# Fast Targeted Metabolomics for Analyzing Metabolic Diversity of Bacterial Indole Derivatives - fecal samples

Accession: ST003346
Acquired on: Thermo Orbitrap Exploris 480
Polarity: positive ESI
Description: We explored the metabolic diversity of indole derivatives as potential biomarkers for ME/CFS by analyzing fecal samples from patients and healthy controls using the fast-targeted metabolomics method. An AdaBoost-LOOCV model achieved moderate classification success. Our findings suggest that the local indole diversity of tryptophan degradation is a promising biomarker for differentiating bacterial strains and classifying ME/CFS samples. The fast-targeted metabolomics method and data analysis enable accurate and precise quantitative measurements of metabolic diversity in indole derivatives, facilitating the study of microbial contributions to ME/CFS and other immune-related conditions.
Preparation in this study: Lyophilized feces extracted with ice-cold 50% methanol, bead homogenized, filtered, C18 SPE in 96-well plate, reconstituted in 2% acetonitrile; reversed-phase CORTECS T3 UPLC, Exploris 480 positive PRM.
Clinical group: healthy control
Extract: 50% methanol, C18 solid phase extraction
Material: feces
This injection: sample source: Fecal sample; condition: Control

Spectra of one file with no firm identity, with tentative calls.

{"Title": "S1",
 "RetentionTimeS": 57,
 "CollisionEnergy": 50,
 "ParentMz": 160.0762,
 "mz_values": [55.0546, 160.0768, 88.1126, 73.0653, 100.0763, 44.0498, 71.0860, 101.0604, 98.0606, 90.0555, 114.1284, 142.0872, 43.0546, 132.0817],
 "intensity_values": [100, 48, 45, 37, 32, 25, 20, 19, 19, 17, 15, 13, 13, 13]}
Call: Ion C10H10NO+, likely [M+H]+ of C10H9NO; structure open.

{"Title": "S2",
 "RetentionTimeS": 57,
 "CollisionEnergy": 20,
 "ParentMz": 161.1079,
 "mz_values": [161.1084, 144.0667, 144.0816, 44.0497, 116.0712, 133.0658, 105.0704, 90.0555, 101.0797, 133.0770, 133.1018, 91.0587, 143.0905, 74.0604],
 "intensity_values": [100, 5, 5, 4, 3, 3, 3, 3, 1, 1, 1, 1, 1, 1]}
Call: Ion C10H13N2+, likely [M+H]+ of C10H12N2; structure open.

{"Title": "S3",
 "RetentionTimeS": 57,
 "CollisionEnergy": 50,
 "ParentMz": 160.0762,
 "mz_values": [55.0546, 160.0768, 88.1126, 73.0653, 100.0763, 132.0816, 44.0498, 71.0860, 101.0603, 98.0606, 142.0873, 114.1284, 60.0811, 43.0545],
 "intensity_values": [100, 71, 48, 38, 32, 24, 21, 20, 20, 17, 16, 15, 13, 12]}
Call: Ion C10H10NO+, likely [M+H]+ of C10H9NO; structure open.

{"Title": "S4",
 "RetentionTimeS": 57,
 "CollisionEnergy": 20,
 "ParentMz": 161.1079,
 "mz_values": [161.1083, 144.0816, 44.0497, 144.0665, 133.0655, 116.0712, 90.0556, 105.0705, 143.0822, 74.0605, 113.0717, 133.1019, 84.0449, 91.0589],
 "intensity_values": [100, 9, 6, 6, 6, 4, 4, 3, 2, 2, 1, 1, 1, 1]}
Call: Ion C10H13N2+, likely [M+H]+ of C10H12N2; structure open.

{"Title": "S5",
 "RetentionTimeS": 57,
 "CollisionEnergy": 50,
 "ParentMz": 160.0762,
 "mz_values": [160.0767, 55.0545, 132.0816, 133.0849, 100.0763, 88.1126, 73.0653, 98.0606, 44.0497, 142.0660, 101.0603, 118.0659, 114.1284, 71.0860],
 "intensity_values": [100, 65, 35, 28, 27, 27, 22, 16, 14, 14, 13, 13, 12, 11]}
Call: Ion C10H10NO+, likely [M+H]+ of C10H9NO; structure open.

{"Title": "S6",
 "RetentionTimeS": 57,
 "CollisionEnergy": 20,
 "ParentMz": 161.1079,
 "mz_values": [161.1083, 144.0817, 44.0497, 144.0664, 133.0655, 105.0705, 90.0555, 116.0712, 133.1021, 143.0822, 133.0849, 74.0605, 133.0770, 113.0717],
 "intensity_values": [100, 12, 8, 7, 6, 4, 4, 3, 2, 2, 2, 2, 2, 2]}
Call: Ion C10H13N2+, likely [M+H]+ of C10H12N2; structure open.

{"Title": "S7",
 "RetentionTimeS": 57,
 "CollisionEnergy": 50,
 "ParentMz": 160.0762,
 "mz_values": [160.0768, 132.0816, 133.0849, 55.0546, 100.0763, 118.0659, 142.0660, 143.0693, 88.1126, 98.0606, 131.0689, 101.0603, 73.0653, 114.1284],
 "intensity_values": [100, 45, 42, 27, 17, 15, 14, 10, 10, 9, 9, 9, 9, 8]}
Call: Ion C10H10NO+, likely [M+H]+ of C10H9NO; structure open.

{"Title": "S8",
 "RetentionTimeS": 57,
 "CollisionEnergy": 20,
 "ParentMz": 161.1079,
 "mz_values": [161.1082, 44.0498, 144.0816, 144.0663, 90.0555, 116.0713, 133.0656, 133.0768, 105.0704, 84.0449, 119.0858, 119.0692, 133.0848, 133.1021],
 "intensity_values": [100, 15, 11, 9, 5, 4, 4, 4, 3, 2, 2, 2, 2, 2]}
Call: Ion C10H13N2+, likely [M+H]+ of C10H12N2; structure open. Confidence 0.78.
Candidates for C10H12N2 [M+H]+, with the chance of each: tolazoline, c1ccc(CC2=NCCN2)cc1: 11% | something else: 89%
Peak formulas, by exact mass: m/z 161.1082 precursor | m/z 144.0816 C10H10N+ (loss of NH3) | m/z 133.0768 C8H9N2+ (loss of C2H4) | m/z 119.0858 C9H11+ (loss of CH2N2) | m/z 105.0704 C8H9+ (loss of C2H4N2) | m/z 44.0498 C2H6N+

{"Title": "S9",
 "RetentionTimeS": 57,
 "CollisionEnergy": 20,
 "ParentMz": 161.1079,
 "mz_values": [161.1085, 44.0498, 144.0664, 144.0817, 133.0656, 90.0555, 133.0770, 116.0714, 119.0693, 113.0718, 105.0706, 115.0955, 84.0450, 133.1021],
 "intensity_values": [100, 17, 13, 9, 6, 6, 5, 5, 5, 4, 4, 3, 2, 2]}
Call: Mass differences fit NH3 to 144.0817, C2H4 to 133.0770. Low-mass fragments fit 144.0817 C10H10N+, 133.1021 C10H13+, 133.0770 C8H9N2+, 105.0706 C8H9+.

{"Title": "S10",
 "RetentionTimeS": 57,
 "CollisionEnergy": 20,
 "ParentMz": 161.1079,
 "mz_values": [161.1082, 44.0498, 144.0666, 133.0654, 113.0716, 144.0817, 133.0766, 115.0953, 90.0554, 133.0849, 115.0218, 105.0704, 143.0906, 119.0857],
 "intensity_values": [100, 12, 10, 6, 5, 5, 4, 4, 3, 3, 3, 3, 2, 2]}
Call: Mass differences fit NH3 to 144.0817, C2H4 to 133.0766. Low-mass fragments fit 144.0817 C10H10N+, 133.0766 C8H9N2+, 105.0704 C8H9+.

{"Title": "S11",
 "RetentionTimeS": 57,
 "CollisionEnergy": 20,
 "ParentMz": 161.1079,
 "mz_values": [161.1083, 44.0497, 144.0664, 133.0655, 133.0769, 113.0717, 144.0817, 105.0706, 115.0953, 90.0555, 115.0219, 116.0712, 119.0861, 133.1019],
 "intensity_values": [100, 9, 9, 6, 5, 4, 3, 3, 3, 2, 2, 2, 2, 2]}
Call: Ion C10H13N2+, likely [M+H]+ of C10H12N2; structure open.

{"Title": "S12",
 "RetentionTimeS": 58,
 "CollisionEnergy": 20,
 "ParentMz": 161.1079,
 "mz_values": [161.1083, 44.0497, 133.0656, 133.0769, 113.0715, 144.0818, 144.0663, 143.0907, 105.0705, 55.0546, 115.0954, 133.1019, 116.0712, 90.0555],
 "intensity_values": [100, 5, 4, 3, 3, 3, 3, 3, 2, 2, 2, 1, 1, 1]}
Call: Ion C10H13N2+, likely [M+H]+ of C10H12N2; structure open.

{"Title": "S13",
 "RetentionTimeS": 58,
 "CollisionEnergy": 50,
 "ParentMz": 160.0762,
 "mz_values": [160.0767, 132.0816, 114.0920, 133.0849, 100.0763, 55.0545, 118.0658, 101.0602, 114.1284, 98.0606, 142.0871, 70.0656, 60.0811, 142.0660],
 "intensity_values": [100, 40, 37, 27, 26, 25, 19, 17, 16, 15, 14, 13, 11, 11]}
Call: Ion C10H10NO+, likely [M+H]+ of C10H9NO; structure open.

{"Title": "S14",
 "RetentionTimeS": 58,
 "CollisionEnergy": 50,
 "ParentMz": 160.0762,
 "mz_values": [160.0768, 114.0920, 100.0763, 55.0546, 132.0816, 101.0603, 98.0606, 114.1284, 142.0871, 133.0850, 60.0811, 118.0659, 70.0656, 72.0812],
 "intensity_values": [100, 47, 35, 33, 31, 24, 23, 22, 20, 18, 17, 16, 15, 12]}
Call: Ion C10H10NO+, likely [M+H]+ of C10H9NO; structure open.

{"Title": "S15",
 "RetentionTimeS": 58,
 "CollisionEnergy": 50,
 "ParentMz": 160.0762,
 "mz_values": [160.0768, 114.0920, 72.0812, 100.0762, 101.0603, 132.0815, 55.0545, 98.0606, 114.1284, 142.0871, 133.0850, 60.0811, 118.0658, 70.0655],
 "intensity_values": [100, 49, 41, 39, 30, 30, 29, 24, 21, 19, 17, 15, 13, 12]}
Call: Ion C10H10NO+, likely [M+H]+ of C10H9NO; structure open.
